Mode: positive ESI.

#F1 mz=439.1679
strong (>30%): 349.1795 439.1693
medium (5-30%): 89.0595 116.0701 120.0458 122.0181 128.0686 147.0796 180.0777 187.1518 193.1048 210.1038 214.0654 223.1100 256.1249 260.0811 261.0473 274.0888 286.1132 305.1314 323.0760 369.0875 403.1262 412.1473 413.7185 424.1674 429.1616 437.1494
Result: By mass alone: 116.0701 C5H10NO2+, 89.0595 C4H9O2+. Possible markers: 89.0595 (polyethylene glycol unit). No formula scored well. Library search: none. It comes off at 138 s.

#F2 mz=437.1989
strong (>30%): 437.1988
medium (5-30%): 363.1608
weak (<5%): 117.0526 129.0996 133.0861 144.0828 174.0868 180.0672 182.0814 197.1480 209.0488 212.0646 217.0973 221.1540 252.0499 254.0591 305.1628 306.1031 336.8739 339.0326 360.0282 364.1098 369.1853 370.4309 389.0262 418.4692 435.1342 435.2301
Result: By mass alone: 133.0861 C6H13O3+. No formula scored well. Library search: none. It comes off at 145 s.

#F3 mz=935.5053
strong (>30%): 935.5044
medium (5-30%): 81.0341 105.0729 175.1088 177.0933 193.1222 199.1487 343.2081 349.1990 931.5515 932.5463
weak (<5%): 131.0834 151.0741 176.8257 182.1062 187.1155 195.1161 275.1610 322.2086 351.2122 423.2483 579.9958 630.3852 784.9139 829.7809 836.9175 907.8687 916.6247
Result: Tentative composition C40H80NaO22+. This ion alone may not settle the call. It comes off at 204 s.

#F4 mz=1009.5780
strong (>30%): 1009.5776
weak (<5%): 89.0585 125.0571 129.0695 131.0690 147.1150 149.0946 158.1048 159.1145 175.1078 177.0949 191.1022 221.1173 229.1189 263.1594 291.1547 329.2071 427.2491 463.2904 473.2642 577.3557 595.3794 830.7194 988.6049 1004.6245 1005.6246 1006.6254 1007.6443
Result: Tentative composition C44H90NaO23+. This ion alone may not settle the call. It comes off at 208 s.

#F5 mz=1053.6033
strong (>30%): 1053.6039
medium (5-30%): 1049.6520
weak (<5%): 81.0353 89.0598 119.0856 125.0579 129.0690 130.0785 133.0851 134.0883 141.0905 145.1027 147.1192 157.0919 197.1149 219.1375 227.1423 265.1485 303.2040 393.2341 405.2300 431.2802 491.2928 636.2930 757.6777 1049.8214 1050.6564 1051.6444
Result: Tentative composition C48H93O24+. This ion alone may not settle the call. It comes off at 210 s.

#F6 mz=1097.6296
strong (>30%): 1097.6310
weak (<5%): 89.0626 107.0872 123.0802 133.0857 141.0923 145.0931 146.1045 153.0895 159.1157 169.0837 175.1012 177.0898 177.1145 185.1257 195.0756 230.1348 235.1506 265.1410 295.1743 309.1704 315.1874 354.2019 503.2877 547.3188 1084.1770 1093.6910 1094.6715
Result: Tentative composition C48H98NaO25+. This ion alone may not settle the call. It comes off at 213 s.

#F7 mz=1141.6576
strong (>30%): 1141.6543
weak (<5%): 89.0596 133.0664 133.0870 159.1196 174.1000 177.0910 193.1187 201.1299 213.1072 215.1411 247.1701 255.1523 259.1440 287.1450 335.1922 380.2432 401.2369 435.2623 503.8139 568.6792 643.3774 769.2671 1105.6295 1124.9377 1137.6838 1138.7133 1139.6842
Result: Tentative composition C52H101O26+. This ion alone may not settle the call. It comes off at 215 s.

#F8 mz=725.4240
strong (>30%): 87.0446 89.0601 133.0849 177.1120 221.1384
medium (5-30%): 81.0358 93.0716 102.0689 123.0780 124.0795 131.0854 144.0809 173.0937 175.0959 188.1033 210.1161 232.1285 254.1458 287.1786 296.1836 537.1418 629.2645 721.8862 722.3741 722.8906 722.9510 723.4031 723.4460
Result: By mass alone: 144.0809 C10H10N+, 131.0854 C10H11+, 89.0601 C4H9O2+, 87.0446 C4H7O2+. Possible markers: 89.0601 (polyethylene glycol unit). No formula scored well. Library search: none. It comes off at 226 s.

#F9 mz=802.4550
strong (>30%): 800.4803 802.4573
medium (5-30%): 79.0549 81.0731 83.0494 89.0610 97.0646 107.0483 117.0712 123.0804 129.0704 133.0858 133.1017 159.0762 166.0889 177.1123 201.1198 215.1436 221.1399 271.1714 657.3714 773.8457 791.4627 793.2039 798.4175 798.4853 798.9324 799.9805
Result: By mass alone: 133.1017 C10H13+, 133.0858 C6H13O3+, 129.0704 C10H9+, 123.0804 C8H11O+, 83.0494 C5H7O+, 79.0549 C6H7+. Possible markers: 133.0858 (polyethylene glycol unit). No formula scored well. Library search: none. It comes off at 231 s.

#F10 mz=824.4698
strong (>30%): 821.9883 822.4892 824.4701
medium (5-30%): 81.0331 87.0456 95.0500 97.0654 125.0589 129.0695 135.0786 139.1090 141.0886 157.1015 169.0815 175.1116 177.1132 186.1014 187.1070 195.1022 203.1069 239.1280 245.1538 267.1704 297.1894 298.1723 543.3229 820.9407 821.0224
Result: By mass alone: 157.1015 C12H13+, 129.0695 C10H9+, 97.0654 C6H9O+. No formula scored well. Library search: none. It comes off at 232 s.

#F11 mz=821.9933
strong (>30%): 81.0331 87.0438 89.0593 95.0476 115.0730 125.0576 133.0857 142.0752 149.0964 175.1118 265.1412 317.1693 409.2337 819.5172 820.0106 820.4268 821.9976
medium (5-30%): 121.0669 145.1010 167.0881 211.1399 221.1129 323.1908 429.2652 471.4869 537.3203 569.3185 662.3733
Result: By mass alone: 149.0964 C10H13O+, 145.1010 C11H13+, 89.0593 C4H9O2+, 87.0438 C4H7O2+. Possible markers: 89.0593 (polyethylene glycol unit). No formula scored well. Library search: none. It comes off at 232 s.

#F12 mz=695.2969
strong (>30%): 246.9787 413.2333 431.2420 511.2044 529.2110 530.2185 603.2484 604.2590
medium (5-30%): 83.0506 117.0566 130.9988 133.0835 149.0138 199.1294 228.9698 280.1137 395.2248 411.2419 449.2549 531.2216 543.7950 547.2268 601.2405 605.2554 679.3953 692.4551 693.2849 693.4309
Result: No formula scored well. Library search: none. It comes off at 253 s.

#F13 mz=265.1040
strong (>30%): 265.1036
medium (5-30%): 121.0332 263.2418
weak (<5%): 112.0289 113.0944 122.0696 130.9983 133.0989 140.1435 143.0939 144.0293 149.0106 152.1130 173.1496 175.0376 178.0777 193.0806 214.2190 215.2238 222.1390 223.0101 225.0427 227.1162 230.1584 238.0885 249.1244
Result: By mass alone: 144.0293 C5H6NO4+. No formula scored well. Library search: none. It comes off at 265 s.

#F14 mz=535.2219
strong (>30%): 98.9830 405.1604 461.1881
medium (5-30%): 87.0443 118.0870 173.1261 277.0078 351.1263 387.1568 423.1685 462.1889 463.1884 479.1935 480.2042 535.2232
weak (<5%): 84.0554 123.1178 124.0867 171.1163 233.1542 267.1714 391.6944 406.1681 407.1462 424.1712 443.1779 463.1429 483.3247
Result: By mass alone: 118.0870 C5H12NO2+, 87.0443 C4H7O2+. No formula scored well. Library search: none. It comes off at 311 s.

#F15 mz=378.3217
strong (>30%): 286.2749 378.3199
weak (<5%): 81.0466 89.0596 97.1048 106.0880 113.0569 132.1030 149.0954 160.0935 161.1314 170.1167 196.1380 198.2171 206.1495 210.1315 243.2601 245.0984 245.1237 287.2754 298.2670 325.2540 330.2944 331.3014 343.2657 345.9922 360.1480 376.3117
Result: Tentative composition C20H44NO5+. It comes off at 314 s.
Peaks: 149.0954 = C10H13O+; 161.1314 = C12H17+; 170.1167 = C9H16NO2+; 286.2749 = C17H36NO2+ loss of C3H8O3; 378.3199 = C20H44NO5+ (precursor)

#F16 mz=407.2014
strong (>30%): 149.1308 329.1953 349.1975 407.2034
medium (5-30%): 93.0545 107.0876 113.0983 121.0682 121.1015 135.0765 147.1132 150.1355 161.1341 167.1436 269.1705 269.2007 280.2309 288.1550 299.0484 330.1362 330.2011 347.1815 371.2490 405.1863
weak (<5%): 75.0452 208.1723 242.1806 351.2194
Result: By mass alone: 167.1436 C11H19O+, 121.1015 C9H13+, 93.0545 C3H9O3+. No formula scored well. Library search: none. It comes off at 317 s.

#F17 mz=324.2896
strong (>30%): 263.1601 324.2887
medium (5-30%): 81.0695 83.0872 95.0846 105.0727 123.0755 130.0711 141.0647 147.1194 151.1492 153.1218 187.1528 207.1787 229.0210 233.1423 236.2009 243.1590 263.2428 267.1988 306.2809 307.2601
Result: Composition C20H38NO2+; not identified further. It comes off at 321 s.

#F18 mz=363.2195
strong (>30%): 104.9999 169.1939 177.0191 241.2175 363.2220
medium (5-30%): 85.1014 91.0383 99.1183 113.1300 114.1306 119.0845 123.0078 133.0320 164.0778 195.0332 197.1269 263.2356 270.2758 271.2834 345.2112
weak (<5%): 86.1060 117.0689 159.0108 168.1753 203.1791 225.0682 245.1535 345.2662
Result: By mass alone: 169.1939 C12H25+, 119.0845 C9H11+, 91.0383 C3H7O3+, 85.1014 C6H13+. No formula scored well. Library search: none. It comes off at 365 s.

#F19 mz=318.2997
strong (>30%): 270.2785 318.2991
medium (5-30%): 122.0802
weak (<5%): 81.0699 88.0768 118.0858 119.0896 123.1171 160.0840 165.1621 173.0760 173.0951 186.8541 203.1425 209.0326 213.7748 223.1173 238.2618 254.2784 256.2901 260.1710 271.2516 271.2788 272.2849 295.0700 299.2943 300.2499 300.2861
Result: Ion C18H40NO3+, likely [M+H]+ of C18H39NO3; structure open. It comes off at 366 s.
Peaks: 118.0858 = C5H12NO2+; 122.0802 = C4H12NO3+ loss of C14H28; 270.2785 = C17H36NO+ loss of CH4O2; 318.2991 = C18H40NO3+ (precursor)

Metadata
Source: Homo sapiens
Acquired on: maXis impact HD
Preparation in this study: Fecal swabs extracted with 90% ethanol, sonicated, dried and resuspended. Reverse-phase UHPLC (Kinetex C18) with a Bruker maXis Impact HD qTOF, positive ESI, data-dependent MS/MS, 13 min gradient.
Extract: 90% ethanol-water
Method: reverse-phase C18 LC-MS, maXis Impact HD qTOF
Material: stool (fecal swab)
Title: American Gut Phase 1 - Metabolomics
Tags: human, stool, fecal, metabolome
MassIVE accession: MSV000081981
